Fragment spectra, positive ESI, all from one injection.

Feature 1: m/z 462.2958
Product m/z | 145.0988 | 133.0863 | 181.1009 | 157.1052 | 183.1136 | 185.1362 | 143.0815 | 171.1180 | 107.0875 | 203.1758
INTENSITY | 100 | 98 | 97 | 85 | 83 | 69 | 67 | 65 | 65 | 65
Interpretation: Composition C23H45NO6P+; not identified further. This ion alone may not settle the call. RT 782 s. CE 15.

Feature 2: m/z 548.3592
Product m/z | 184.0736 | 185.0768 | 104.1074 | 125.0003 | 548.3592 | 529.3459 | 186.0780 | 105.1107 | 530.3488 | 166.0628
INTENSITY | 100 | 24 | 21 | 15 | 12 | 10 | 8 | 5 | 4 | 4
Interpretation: A weak lead: LPC 20:3, C28H52NO7P, [M+H]+. The selected precursor is its M+2 isotope peak. RT 768 s. CE 15.

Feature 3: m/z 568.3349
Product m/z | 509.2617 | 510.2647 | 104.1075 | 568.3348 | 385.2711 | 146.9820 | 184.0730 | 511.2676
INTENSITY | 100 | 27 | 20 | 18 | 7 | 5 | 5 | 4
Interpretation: C28H52NNaO7P+; most likely C28H52NO7P as [M+Na]+. No structure assigned. RT 767 s. CE 15.
Peaks:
m/z 104.1075 C5H14NO+
m/z 146.9820 C2H5NaO4P+
m/z 509.2617 C25H43NaO7P+ (loss of C3H9N)
m/z 568.3348 C28H52NNaO7P+ precursor

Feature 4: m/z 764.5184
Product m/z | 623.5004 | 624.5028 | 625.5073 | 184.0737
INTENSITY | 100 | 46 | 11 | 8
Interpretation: Composition C43H75NO8P+; not identified further. RT 798 s. CE 15.

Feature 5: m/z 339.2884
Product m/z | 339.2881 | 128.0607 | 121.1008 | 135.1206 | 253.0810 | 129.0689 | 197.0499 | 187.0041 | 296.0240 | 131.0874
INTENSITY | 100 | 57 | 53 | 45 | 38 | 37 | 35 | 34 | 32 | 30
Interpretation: Tentative composition C21H39O3+. Much of the strong signal is not assigned to this ion. RT 782 s. CE 15.

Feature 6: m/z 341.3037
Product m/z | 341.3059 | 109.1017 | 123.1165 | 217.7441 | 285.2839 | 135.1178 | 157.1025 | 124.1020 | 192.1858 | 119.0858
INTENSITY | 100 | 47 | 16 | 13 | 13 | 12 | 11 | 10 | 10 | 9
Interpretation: Tentative composition C21H41O3+. May be an in-source fragment. RT 801 s. CE 15.

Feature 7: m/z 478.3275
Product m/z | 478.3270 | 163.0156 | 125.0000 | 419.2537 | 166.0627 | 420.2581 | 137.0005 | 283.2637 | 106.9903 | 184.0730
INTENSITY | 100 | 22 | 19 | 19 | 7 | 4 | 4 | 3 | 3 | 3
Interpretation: Likely the lipid LPC O-16:2 (C24H48NO6P, [M+H]+). RT 771 s. CE 15.
Peaks:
m/z 106.9903 C2H4O3P+
m/z 125.0000 C2H6O4P+
m/z 137.0005 C3H6O4P+
m/z 163.0156 C5H8O4P+
m/z 166.0627 C5H13NO3P+
m/z 184.0730 C5H15NO4P+
m/z 283.2637 C18H35O2+ (loss of C6H14NO4P)
m/z 419.2537 C21H40O6P+ (loss of C3H9N)
m/z 478.3270 C24H49NO6P+ precursor

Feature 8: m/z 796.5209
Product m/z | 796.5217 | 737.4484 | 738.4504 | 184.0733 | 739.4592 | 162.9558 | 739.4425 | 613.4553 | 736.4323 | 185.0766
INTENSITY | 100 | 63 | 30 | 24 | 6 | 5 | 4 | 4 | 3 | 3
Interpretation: A weak lead: PC 34:2, C42H80NO8P, [M+K]+. This ion alone may not settle the call. RT 798 s. CE 15.
Peaks:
m/z 162.9558 C2H5KO4P+
m/z 737.4484 C39H71KO8P+ (loss of C3H9N)
m/z 739.4592 C38H71KNO8P+•
m/z 796.5217 C42H80KNO8P+ precursor

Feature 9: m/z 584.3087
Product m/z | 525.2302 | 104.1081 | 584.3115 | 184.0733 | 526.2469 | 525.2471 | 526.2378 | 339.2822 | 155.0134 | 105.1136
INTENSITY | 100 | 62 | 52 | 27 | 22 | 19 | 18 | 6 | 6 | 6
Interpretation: Composition C28H52KNO7P+; not identified further. This ion alone may not settle the call. RT 769 s. CE 15.

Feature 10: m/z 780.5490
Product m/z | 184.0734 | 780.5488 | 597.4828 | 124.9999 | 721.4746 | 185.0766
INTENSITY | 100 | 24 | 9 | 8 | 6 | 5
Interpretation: Tentative composition C42H80NNaO8P+. RT 760 s. CE 15.
Peaks:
m/z 721.4746 C39H71NaO8P+ (loss of C3H9N)
m/z 780.5488 C42H80NNaO8P+ precursor

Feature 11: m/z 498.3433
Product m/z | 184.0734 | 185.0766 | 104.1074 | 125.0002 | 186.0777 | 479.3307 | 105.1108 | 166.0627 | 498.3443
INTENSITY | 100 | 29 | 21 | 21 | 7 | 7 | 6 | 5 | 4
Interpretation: Composition C24H51NO7P+; not identified further. The selected precursor is its M+2 isotope peak. RT 772 s. CE 15.

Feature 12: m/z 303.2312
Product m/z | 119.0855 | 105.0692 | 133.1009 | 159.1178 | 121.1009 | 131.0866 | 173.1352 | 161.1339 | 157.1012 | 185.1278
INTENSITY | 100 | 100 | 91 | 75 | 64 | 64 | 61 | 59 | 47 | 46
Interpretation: Composition C20H31O2+; not identified further. RT 808 s. CE 15.

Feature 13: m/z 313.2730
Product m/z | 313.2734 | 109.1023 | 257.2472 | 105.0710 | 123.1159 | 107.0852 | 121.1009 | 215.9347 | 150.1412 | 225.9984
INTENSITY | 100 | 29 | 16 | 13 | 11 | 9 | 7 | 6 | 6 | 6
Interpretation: Tentative composition C19H37O3+. RT 762 s. CE 15.

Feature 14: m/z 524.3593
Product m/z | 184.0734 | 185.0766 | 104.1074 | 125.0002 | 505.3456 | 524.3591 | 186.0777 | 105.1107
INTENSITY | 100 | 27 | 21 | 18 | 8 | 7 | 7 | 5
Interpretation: Composition C26H53NO7P+; not identified further. Class: Glycerophospholipids. The selected precursor is its M+2 isotope peak. RT 780 s. CE 15.

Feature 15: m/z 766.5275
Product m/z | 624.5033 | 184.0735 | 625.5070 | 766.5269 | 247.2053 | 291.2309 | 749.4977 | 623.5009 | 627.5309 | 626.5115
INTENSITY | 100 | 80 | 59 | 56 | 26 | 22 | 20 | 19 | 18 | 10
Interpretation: Tentative composition C43H75NO8P+. The selected precursor is its M+2 isotope peak. RT 790 s. CE 15.

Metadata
Acquired on: Waters SYNAPT G2-S
